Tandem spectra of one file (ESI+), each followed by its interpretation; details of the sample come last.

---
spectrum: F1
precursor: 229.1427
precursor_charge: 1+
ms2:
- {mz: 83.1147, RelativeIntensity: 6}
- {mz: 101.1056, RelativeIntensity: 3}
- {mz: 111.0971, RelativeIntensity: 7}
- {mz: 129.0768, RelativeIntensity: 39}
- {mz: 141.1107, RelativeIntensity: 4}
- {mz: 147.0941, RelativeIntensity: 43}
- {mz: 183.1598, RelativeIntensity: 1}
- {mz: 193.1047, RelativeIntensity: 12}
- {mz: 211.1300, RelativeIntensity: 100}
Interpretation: Best ion formula, uncertain: C12H21O4+. A better scan would help confirm this. Elutes at 6.3 min.

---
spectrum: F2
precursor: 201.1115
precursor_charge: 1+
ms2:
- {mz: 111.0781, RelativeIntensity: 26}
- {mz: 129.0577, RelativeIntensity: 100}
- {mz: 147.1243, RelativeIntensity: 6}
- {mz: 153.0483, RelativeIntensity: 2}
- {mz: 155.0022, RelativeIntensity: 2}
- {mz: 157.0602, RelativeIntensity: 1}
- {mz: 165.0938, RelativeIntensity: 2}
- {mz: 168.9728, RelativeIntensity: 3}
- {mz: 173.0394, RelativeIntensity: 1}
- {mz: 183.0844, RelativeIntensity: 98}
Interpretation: Best ion formula, uncertain: C10H17O4+. A better scan would help confirm this. Much of the strong signal is not assigned to this ion. Elutes at 6.4 min.

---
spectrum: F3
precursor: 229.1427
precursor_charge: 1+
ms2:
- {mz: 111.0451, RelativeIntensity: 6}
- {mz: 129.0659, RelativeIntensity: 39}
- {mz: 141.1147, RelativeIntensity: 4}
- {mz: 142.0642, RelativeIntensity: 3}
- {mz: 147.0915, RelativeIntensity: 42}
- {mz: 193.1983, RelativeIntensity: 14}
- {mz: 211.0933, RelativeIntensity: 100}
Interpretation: Best ion formula, uncertain: C12H21O4+. A better scan would help confirm this. Much of the strong signal is not assigned to this ion. Elutes at 6.4 min.

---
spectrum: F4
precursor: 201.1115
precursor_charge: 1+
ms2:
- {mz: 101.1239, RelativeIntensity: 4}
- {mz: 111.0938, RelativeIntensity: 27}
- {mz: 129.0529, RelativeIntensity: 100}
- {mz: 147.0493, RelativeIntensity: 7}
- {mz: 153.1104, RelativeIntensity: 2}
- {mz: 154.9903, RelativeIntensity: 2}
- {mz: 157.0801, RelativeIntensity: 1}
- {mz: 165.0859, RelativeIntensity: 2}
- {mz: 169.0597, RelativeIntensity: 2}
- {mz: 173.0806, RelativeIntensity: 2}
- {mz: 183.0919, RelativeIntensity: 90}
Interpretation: Best ion formula, uncertain: C10H17O4+. A better scan would help confirm this. Much of the strong signal is not assigned to this ion. Elutes at 6.4 min.

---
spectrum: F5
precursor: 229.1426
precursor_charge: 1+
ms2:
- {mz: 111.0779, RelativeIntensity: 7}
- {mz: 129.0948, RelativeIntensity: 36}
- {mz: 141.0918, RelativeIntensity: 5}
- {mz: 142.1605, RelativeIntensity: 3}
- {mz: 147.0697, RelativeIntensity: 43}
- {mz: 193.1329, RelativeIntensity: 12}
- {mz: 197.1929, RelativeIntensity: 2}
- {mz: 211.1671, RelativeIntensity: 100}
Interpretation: Best ion formula, uncertain: C12H21O4+. A better scan would help confirm this. Much of the strong signal is not assigned to this ion. Elutes at 6.4 min.

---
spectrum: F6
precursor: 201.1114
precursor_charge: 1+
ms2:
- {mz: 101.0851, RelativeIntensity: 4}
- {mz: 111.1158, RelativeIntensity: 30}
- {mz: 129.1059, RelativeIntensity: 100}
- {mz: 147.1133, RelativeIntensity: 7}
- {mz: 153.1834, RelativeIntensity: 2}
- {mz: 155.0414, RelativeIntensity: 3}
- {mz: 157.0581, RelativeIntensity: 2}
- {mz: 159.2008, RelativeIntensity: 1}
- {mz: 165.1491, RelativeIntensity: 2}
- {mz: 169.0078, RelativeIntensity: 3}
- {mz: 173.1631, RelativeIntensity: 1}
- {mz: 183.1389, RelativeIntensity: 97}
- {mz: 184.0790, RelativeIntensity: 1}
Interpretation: Best ion formula, uncertain: C10H17O4+. A better scan would help confirm this. Much of the strong signal is not assigned to this ion. Elutes at 6.4 min.

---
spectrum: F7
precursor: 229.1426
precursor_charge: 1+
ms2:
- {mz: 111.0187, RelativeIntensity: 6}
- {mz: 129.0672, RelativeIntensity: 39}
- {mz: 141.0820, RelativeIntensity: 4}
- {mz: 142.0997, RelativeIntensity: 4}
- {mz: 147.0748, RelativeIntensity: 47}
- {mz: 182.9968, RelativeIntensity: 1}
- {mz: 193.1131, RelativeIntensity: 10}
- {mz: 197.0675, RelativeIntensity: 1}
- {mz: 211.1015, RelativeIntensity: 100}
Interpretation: Best ion formula, uncertain: C12H21O4+. A better scan would help confirm this. Much of the strong signal is not assigned to this ion. Elutes at 6.4 min.

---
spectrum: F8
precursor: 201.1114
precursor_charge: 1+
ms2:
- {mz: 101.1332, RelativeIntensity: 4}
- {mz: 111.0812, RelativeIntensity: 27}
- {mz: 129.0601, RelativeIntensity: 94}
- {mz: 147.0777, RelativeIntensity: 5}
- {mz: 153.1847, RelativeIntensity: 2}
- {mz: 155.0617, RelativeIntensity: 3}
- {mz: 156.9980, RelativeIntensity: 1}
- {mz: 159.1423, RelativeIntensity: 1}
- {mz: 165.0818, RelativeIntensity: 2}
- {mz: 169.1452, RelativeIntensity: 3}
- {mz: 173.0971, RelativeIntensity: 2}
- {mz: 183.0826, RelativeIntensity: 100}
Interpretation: Best ion formula, uncertain: C10H17O4+. A better scan would help confirm this. Much of the strong signal is not assigned to this ion. Elutes at 6.4 min.

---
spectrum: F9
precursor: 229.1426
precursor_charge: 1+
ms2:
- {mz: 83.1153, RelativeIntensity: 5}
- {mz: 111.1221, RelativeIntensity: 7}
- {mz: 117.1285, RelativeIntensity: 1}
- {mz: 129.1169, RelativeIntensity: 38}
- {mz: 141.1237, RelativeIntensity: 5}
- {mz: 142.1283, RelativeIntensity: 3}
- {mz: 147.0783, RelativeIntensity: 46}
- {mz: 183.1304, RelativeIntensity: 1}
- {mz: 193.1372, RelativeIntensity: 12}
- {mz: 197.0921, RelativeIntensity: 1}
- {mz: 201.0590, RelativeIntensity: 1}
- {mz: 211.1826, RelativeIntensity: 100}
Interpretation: Best ion formula, uncertain: C12H21O4+. A better scan would help confirm this. Much of the strong signal is not assigned to this ion. Elutes at 6.4 min.

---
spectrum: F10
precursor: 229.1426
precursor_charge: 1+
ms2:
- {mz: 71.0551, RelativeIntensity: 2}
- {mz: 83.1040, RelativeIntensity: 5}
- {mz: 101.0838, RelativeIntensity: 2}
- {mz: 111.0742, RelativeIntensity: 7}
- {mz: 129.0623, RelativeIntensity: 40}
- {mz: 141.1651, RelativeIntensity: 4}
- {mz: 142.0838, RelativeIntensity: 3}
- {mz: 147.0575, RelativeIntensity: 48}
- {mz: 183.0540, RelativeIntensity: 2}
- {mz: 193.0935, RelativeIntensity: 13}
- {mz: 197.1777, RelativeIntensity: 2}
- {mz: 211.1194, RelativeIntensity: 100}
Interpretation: Composition C12H21O4+; not identified further. A better scan would help confirm this. Much of the strong signal is not assigned to this ion. Elutes at 6.4 min.

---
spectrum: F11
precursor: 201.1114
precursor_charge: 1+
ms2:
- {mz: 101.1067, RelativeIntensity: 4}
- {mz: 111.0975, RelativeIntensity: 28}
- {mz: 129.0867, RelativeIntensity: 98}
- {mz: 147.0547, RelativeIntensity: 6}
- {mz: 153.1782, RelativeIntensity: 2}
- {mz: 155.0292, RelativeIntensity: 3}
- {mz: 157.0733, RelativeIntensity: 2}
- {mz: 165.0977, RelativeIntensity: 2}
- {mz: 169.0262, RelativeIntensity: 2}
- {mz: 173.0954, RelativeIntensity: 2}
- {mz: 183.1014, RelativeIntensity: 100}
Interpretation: Best ion formula, uncertain: C10H17O4+. A better scan would help confirm this. Much of the strong signal is not assigned to this ion. Elutes at 6.5 min.

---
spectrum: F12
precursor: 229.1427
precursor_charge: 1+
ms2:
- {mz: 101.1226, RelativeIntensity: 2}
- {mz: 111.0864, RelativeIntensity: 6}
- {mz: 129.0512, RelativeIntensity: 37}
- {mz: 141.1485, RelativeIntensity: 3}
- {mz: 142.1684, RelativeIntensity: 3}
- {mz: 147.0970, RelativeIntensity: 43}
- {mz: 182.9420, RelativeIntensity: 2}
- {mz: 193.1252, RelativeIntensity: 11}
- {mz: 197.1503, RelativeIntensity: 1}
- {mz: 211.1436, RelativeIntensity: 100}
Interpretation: Best ion formula, uncertain: C12H21O4+. A better scan would help confirm this. Much of the strong signal is not assigned to this ion. Elutes at 6.5 min.

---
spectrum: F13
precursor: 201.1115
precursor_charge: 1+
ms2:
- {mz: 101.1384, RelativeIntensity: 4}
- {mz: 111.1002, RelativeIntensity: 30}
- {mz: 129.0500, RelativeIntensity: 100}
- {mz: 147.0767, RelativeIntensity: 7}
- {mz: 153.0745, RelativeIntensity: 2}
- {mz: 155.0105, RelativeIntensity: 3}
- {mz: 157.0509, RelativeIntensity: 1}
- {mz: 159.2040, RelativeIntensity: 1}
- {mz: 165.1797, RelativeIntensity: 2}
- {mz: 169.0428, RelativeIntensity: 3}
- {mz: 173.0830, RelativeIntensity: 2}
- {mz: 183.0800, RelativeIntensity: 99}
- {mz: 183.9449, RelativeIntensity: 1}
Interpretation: Best ion formula, uncertain: C10H17O4+. A better scan would help confirm this. Much of the strong signal is not assigned to this ion. Elutes at 6.5 min.

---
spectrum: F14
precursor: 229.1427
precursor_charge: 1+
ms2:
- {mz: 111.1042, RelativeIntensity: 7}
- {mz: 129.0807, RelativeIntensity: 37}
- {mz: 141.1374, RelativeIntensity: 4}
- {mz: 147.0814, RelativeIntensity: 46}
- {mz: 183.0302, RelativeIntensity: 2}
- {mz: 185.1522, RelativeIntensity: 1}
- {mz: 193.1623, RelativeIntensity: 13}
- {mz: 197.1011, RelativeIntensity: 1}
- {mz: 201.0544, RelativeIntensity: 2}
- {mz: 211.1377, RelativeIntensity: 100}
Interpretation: Best ion formula, uncertain: C12H21O4+. A better scan would help confirm this. Much of the strong signal is not assigned to this ion. Elutes at 6.5 min.

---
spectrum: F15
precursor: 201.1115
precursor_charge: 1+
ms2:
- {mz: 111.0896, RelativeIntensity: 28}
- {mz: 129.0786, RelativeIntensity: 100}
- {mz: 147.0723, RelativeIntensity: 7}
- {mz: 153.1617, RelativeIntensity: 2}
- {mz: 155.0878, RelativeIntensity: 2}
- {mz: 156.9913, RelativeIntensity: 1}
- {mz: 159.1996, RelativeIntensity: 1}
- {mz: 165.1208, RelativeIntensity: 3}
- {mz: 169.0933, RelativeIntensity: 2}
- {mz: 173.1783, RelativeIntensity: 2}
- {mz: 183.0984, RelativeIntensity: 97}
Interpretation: Best ion formula, uncertain: C10H17O4+. A better scan would help confirm this. Much of the strong signal is not assigned to this ion. Elutes at 6.5 min.

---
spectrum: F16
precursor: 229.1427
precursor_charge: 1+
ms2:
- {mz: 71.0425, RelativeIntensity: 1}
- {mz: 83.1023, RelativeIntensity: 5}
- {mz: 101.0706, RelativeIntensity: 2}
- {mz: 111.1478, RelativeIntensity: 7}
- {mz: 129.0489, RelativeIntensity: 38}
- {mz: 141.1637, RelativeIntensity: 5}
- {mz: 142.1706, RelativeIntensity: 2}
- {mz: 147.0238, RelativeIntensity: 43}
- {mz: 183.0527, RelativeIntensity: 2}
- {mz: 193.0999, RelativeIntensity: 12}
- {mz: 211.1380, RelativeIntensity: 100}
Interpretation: Composition C12H21O4+; not identified further. A better scan would help confirm this. Much of the strong signal is not assigned to this ion. Elutes at 6.5 min.

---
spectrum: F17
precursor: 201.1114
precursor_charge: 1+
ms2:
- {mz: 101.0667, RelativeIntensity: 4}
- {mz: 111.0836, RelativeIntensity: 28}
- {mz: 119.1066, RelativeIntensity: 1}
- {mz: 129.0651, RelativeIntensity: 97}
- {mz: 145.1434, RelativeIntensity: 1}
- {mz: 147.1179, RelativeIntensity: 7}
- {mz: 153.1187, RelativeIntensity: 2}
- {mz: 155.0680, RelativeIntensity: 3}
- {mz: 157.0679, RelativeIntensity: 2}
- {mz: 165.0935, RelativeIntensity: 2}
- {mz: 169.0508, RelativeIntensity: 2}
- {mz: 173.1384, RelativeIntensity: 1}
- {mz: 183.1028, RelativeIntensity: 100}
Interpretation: Best ion formula, uncertain: C10H17O4+. A better scan would help confirm this. Much of the strong signal is not assigned to this ion. Elutes at 6.5 min.

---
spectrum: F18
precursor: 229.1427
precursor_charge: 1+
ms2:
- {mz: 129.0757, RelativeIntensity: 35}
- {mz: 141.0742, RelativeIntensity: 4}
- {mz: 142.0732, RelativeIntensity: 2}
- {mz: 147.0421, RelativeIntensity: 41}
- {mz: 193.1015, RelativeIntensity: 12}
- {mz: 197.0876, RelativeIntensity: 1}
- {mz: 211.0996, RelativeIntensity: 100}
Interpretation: Best ion formula, uncertain: C12H21O4+. A better scan would help confirm this. Much of the strong signal is not assigned to this ion. Elutes at 6.5 min.

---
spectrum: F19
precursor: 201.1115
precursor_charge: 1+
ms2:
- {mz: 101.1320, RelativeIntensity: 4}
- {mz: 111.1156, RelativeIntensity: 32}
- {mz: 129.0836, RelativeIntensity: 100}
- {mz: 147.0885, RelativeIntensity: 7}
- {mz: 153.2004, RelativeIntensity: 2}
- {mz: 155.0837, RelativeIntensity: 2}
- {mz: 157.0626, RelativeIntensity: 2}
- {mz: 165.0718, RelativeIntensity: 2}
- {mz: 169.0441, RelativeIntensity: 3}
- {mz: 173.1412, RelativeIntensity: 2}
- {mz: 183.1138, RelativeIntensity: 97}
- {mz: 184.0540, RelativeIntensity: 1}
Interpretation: Best ion formula, uncertain: C10H17O4+. A better scan would help confirm this. Much of the strong signal is not assigned to this ion. Elutes at 6.6 min.

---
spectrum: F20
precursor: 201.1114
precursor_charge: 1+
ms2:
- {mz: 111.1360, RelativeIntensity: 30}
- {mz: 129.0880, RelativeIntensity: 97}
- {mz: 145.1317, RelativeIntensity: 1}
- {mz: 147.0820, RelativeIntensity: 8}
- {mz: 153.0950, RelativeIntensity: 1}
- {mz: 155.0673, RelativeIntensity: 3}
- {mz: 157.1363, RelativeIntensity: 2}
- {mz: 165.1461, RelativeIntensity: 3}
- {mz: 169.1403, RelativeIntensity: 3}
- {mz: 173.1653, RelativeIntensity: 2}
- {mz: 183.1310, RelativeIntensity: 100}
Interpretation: Best ion formula, uncertain: C10H17O4+. A better scan would help confirm this. Much of the strong signal is not assigned to this ion. Elutes at 6.6 min.

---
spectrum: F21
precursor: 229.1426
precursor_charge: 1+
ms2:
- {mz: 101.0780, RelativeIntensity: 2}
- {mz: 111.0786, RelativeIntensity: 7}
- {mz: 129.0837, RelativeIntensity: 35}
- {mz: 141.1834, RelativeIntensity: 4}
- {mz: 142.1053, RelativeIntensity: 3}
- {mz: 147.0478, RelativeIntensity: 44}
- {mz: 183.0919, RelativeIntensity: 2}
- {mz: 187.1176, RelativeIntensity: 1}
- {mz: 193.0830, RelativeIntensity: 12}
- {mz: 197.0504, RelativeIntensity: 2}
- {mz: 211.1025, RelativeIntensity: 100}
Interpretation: Best ion formula, uncertain: C12H21O4+. A better scan would help confirm this. Much of the strong signal is not assigned to this ion. Elutes at 6.6 min.

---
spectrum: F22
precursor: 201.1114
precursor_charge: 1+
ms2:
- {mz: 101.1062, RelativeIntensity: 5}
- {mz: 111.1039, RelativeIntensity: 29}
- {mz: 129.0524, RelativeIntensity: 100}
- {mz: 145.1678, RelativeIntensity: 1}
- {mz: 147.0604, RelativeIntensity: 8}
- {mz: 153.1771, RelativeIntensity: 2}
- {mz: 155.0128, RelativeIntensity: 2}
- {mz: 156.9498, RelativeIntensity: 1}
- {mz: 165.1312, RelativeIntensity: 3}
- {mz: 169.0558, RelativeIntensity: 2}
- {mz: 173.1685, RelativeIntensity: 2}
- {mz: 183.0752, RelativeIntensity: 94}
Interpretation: Best ion formula, uncertain: C10H17O4+. A better scan would help confirm this. Much of the strong signal is not assigned to this ion. Elutes at 6.6 min.

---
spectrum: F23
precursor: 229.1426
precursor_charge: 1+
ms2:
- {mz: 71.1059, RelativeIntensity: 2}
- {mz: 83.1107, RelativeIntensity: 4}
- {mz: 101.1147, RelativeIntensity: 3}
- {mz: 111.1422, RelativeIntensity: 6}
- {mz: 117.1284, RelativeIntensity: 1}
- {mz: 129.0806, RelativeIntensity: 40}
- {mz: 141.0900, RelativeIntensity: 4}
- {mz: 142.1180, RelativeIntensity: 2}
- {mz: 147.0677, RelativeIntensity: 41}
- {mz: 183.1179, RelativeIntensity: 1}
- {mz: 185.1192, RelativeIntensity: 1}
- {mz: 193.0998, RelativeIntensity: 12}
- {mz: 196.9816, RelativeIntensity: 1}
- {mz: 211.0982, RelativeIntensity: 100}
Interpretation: Composition C12H21O4+; not identified further. A better scan would help confirm this. Much of the strong signal is not assigned to this ion. Elutes at 6.6 min.

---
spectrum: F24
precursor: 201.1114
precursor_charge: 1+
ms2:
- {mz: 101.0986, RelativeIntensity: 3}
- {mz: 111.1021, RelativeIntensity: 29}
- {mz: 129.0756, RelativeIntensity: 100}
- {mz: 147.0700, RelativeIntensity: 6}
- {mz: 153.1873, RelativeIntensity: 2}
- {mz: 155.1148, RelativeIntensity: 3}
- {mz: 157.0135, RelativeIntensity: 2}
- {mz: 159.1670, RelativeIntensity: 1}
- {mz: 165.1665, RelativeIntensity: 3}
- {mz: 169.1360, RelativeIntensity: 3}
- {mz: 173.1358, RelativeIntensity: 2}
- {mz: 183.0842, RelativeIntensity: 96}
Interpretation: Best ion formula, uncertain: C10H17O4+. A better scan would help confirm this. Much of the strong signal is not assigned to this ion. Elutes at 6.6 min.

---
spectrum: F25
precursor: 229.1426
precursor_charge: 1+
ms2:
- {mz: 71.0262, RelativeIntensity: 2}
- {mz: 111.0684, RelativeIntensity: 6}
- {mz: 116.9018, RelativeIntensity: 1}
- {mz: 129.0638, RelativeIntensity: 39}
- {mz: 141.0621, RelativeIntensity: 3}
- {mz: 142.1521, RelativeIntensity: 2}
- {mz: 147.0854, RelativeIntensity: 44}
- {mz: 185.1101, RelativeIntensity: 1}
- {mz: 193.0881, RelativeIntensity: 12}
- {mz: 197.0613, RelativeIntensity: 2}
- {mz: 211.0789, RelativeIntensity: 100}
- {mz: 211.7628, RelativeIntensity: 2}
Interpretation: Best ion formula, uncertain: C12H21O4+. A better scan would help confirm this. Much of the strong signal is not assigned to this ion. Elutes at 6.6 min.

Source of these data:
Species: Homo sapiens
Instrument: LTQ Orbitrap Velos (Thermo Scientific)
This injection: material: maternal plasma
Data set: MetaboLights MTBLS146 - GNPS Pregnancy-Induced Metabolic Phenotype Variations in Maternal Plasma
